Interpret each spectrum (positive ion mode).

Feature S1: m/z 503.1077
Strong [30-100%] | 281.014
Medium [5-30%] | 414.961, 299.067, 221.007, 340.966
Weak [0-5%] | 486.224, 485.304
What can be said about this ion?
Reads as siloxane background ion. A better scan would help confirm this. Elutes at 1034 s.

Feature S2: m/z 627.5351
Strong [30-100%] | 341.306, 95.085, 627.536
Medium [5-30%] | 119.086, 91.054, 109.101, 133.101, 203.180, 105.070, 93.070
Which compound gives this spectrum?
Best ion formula, uncertain: C41H71O4+. Elutes at 1028 s.
Peak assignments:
- 91.054: C7H7+
- 93.070: C7H9+
- 95.085: C7H11+
- 105.070: C8H9+
- 109.101: C8H13+
- 119.086: C9H11+
- 133.101: C10H13+
- 203.180: C15H23+
- 341.306: C21H41O3+
- 627.536: C41H71O4+ (precursor)

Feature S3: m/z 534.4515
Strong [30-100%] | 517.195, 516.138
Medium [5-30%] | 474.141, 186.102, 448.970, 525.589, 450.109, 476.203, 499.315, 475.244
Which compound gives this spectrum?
Best ion formula, uncertain: C33H60NO4+. A better scan would help confirm this. Some main peaks are unassigned, so the spectrum may be mixed. Elutes at 932 s.

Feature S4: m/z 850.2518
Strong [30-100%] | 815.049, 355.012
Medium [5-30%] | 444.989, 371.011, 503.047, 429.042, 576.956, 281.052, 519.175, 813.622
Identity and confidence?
Reads as siloxane background ion. A better scan would help confirm this. Elutes at 952 s.

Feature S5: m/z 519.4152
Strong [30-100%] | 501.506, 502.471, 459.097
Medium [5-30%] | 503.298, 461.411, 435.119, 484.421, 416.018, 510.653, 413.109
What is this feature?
Best ion formula, uncertain: C31H55N2O4+. A better scan would help confirm this. Elutes at 1026 s.

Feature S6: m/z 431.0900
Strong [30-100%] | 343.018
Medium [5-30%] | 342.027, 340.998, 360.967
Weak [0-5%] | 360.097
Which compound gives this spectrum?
Reads as inorganic or metal-containing ion. A better scan would help confirm this. Elutes at 985 s.

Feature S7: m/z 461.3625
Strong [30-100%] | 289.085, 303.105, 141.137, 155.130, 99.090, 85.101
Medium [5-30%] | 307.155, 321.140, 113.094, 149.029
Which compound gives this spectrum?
The ion is C29H49O4+. A better scan would help confirm this. Some main peaks are unassigned, so the spectrum may be mixed. Elutes at 1000 s.

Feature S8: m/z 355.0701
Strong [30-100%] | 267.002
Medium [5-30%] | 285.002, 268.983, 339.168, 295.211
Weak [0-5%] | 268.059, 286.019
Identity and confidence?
Reads as siloxane background ion. A better scan would help confirm this. Elutes at 1033 s.

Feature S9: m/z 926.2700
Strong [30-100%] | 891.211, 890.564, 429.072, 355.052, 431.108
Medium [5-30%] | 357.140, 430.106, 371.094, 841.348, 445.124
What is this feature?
Reads as siloxane background ion. A better scan would help confirm this. Elutes at 1061 s.

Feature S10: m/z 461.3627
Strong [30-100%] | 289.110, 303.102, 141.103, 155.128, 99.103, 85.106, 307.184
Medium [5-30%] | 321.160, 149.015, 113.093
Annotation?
The ion is C29H49O4+. A better scan would help confirm this. Some main peaks are unassigned, so the spectrum may be mixed. Elutes at 1060 s.

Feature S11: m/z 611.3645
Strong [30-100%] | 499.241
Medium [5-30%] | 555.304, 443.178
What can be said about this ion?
Best ion formula, uncertain: C40H52O3P+. Likely class: Benzene and substituted derivatives. Elutes at 994 s.
Peak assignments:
- 443.178: C28H28O3P+
- 499.241: C32H36O3P+
- 555.304: C36H44O3P+ (C4H8 lost)
Ranked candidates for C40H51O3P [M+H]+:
- CC(C)(C)c1ccc(OP(Oc2ccc(-c3ccccc3)cc2)Oc2ccc(C(C)(C)C)cc2C(C)(C)C)c(C(C)(C)C)c1 (in silico), p=10%
- none of these, p=90%

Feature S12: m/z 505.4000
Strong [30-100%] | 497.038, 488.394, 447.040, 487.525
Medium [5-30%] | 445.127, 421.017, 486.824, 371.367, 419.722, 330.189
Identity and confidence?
Best ion formula, uncertain: C30H53N2O4+. A better scan would help confirm this. Some main peaks are unassigned, so the spectrum may be mixed. Elutes at 1009 s.

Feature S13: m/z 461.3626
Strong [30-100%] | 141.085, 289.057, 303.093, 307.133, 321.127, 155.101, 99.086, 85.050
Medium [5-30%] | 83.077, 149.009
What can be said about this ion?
The ion is C29H49O4+. A better scan would help confirm this. Some main peaks are unassigned, so the spectrum may be mixed. Elutes at 959 s.

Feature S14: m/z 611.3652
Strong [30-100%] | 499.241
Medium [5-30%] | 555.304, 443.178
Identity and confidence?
Best ion formula, uncertain: C40H52O3P+. Likely class: Benzene and substituted derivatives. Elutes at 947 s.
Peak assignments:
- 443.178: C28H28O3P+
- 499.241: C32H36O3P+
- 555.304: C36H44O3P+ (C4H8 lost)
Ranked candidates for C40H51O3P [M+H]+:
- CC(C)(C)c1ccc(OP(Oc2ccc(-c3ccccc3)cc2)Oc2ccc(C(C)(C)C)cc2C(C)(C)C)c(C(C)(C)C)c1 (in silico), p=10%
- none of these, p=90%

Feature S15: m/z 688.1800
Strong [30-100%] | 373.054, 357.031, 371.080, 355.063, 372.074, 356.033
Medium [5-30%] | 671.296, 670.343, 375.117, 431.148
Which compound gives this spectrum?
Reads as siloxane background ion. A better scan would help confirm this. Elutes at 973 s.

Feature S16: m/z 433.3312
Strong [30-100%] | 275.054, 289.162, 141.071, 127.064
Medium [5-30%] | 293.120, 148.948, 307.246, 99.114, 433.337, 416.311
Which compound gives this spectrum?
Best ion formula, uncertain: C27H45O4+. A better scan would help confirm this. Some main peaks are unassigned, so the spectrum may be mixed. Elutes at 1072 s.

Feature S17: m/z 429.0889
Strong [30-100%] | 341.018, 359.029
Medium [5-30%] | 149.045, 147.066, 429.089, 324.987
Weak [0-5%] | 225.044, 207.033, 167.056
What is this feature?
Reads as siloxane background ion. Elutes at 982 s.

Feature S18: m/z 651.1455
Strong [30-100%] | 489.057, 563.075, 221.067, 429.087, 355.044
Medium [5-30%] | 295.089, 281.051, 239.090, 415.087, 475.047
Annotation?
Reads as siloxane background ion. A better scan would help confirm this. Elutes at 1045 s.

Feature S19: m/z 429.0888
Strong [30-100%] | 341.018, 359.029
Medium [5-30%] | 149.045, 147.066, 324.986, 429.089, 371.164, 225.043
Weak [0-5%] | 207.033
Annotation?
Reads as siloxane background ion. Elutes at 1037 s.

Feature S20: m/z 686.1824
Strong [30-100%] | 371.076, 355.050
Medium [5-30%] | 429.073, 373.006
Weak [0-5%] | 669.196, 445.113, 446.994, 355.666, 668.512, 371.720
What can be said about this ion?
Reads as siloxane background ion. A better scan would help confirm this. Elutes at 969 s.

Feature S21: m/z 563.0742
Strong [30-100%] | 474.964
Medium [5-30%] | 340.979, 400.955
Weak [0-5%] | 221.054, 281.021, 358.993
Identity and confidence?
Reads as inorganic or metal-containing ion. Elutes at 1043 s.

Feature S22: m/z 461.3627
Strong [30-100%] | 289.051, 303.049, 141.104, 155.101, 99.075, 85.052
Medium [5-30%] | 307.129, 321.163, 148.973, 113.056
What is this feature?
Best ion formula, uncertain: C29H49O4+. A better scan would help confirm this. Some main peaks are unassigned, so the spectrum may be mixed. Elutes at 1020 s.

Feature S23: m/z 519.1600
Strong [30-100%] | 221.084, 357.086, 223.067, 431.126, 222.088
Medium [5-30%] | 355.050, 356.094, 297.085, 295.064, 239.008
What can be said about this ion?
Reads as siloxane background ion. A better scan would help confirm this. Elutes at 939 s.

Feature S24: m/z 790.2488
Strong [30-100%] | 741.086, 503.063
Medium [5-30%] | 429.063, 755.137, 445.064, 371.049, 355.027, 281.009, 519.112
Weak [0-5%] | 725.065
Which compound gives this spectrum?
Reads as siloxane background ion. A better scan would help confirm this. Elutes at 1028 s.

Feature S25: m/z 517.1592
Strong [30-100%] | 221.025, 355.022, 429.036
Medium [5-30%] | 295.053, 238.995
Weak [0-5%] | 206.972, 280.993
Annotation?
Reads as siloxane background ion. A better scan would help confirm this. Elutes at 934 s.

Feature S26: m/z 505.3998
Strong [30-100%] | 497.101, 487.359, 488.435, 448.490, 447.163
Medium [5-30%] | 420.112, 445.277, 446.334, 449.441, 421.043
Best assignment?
Best ion formula, uncertain: C30H53N2O4+. A better scan would help confirm this. Some main peaks are unassigned, so the spectrum may be mixed. Elutes at 1052 s.

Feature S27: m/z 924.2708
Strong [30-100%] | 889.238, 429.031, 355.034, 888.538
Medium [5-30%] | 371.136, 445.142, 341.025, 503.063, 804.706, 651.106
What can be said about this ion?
Reads as siloxane background ion. A better scan would help confirm this. Elutes at 1059 s.

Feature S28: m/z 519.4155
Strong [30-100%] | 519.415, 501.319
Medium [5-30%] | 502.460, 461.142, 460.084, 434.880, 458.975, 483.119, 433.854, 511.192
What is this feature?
Best ion formula, uncertain: C31H55N2O4+. A better scan would help confirm this. Some main peaks are unassigned, so the spectrum may be mixed. Elutes at 963 s.

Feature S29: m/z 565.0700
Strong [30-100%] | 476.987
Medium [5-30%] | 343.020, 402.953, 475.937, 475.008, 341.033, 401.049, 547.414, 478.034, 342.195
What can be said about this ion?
Reads as siloxane background ion. A better scan would help confirm this. Elutes at 1047 s.

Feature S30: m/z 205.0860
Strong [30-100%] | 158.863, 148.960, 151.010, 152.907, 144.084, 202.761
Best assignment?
Best ion formula, uncertain: C12H13O3+. A better scan would help confirm this. Elutes at 1035 s.

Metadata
Acquired on: LTQ Velos ETD
Study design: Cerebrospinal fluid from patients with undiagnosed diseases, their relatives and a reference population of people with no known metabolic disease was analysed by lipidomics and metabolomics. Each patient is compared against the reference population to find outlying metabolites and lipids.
Method: LC-MS/MS lipidomics, positive mode
Run type: pooled QC
Data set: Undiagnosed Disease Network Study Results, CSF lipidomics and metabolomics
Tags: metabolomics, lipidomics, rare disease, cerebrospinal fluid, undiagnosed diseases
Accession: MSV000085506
